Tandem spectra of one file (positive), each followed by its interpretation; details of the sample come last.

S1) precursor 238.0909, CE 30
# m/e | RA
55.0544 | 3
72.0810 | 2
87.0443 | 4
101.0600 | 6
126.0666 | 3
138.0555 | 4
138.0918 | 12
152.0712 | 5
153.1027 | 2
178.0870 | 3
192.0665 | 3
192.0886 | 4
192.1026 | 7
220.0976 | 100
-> Best ion formula, uncertain: C11H13N2O4+. The selected precursor is its M+1 isotope peak.

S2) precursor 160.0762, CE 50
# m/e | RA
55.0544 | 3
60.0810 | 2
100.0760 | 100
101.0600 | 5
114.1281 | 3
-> Ion formula C10H10NO+; adduct and structure open.

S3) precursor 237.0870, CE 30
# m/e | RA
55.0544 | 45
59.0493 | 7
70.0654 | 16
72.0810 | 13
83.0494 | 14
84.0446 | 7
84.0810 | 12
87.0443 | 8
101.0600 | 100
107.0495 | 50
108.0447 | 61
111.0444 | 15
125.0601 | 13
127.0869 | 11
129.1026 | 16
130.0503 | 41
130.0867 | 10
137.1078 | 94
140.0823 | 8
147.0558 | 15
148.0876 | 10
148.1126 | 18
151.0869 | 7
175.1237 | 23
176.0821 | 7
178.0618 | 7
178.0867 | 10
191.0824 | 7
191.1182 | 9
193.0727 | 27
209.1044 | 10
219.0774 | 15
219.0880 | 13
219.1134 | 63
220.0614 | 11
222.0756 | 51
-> Likely formula C11H12N2O4 ([M+H]+, ion C11H13N2O4+). Confidence 0.74.
Peaks:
- 55.0544 C4H7+
- 59.0493 C3H7O+
- 70.0654 C4H8N+
- 83.0494 C5H7O+
- 84.0446 C4H6NO+
- 84.0810 C5H10N+
- 87.0443 C4H7O2+
- 101.0600 C5H9O2+
- 107.0495 C7H7O+
- 108.0447 C6H6NO+
- 111.0444 C6H7O2+
- 125.0601 C7H9O2+
- 130.0503 C5H8NO3+
- 137.1078 C8H13N2+
- 147.0558 C8H7N2O+
- 151.0869 C8H11N2O+
- 178.0867 C10H12NO2+
- 191.0824 C10H11N2O2+
- 219.0774 C11H11N2O3+
- 220.0614 C11H10NO4+

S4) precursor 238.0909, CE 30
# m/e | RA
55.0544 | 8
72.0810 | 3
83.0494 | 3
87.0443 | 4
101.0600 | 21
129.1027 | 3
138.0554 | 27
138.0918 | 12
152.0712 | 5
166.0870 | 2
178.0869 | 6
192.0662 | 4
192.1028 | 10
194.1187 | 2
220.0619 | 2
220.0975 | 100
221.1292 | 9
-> Best ion formula, uncertain: C11H13N2O4+. The selected precursor is its M+1 isotope peak.

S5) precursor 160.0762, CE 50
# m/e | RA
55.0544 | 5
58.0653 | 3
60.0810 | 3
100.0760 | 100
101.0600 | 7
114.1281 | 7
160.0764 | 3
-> Ion formula C10H10NO+; adduct and structure open.

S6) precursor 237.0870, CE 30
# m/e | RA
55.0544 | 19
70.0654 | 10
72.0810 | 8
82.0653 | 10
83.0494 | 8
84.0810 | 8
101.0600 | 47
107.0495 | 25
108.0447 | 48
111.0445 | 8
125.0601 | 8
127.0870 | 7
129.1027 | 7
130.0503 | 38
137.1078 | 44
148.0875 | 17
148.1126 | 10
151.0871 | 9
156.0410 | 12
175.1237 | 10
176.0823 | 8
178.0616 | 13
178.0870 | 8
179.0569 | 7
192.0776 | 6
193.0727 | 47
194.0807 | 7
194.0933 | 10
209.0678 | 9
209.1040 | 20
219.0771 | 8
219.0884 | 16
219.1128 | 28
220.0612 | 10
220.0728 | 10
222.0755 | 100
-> Best ion formula, uncertain: C11H13N2O4+. This scan alone may not settle the call.

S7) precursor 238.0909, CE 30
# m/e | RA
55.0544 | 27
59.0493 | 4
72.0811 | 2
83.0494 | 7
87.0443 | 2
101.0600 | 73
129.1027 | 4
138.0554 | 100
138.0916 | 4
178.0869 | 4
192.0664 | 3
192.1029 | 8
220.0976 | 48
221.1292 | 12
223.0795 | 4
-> Best ion formula, uncertain: C11H13N2O4+. The selected precursor is its M+1 isotope peak. Confidence 0.85.

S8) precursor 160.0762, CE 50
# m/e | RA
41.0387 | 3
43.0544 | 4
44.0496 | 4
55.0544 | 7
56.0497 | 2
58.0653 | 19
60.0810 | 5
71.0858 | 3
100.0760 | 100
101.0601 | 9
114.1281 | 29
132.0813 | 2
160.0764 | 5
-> Ion formula C10H10NO+; adduct and structure open.

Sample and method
Acquired on: Thermo Orbitrap Exploris 480
Extract: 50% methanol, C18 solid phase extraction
Clinical group: ME/CFS patient
Material: feces
Sample metadata: chromatography: Reversed phase; CORTECS UPLC T3 (50 x 2.1mm, 1.6um); condition: MECFS; sample source: Fecal sample
Study: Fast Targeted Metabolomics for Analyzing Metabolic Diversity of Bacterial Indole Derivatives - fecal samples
